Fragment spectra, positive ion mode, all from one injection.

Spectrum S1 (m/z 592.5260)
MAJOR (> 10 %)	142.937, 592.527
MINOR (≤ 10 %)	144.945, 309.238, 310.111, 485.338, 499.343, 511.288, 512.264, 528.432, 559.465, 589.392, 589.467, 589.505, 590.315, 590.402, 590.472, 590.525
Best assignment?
Ion formula C35H71NNaO4+; adduct and structure open. This ion alone may not settle the call. Elutes at 9.2 min.

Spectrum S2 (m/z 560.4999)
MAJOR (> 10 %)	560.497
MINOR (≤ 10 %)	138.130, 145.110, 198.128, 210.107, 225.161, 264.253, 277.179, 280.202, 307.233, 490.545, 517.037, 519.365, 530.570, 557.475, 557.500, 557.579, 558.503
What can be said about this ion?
Ion formula C34H67NNaO3+; adduct and structure open. This ion alone may not settle the call. Elutes at 9.4 min.

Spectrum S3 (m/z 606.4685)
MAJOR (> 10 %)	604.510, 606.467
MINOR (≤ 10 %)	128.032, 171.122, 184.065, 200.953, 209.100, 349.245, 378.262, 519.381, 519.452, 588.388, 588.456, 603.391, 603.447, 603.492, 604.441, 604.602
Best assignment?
Best ion formula, uncertain: C36H64NO6+. Elutes at 9.1 min.

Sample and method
Source given for the study: animalia
Acquired on: maXis
Preparation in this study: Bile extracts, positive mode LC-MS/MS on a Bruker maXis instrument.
Method: positive mode LC-MS/MS, maXis
Material: bile
Project: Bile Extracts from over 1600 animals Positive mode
